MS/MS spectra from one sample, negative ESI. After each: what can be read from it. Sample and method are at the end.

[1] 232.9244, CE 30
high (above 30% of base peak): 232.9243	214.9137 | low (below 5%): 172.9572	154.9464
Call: Likely inorganic or metal-containing ion. Estimated probability 0.80. Eluted at 221 s.

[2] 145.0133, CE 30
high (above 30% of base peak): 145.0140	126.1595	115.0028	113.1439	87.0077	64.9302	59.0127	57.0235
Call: Best ion formula, uncertain: C5H5O5-. This scan alone may not settle the call. The spectrum may be mixed. Eluted at 222 s.

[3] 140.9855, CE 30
high (above 30% of base peak): 140.9854 [C2H5O5S- (precursor)]	96.9591 [HO4S- (loss of C2H4O)]	59.0127 [C2H3O2- (loss of H2O3S)] | low (below 5%): 110.0525
Call: Best ion formula, uncertain: C2H5O5S-. This scan alone may not settle the call. Estimated probability 0.80. The spectrum may be mixed. Eluted at 223 s.

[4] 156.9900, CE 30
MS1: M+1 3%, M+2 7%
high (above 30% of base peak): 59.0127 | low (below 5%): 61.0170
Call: Neutral losses: H3PO4 to 59.0127. Eluted at 223 s.

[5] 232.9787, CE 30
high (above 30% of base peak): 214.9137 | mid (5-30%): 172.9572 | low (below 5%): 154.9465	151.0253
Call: Likely inorganic or metal-containing ion. Estimated probability 0.80. The spectrum may be mixed. Eluted at 224 s.

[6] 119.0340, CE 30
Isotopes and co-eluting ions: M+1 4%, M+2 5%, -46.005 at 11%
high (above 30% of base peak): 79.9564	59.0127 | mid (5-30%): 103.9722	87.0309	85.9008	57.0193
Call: Neutral losses: C2H4O2 to 59.0127. Eluted at 226 s.

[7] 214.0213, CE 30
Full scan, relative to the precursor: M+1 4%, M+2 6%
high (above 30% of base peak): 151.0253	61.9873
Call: Ranked ion formulas (unconfirmed): C5H12NO4S2- (89% of fragment height). Eluted at 233 s.

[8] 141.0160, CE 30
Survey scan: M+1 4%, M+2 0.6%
high (above 30% of base peak): 141.0197	59.0127 [C2H3O2- (loss of C2H3NaO2)] | mid (5-30%): 102.3714 | low (below 5%): 85.2153	66.3849	62.0137	60.7940
Call: Best ion formula, uncertain: C4H6NaO4-. Another ion of the same compound would help confirm this. Estimated probability 0.51. Eluted at 245 s.

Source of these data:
Organism or sample type: Mus musculus
Acquired on: Thermo Q Exactive HF-X Orbitrap
Extract: acetonitrile/methanol/water 4/4/2
Genotype: wild type
Material: Liver
Treatment: fed (control)
Method: HILIC negative mode
Data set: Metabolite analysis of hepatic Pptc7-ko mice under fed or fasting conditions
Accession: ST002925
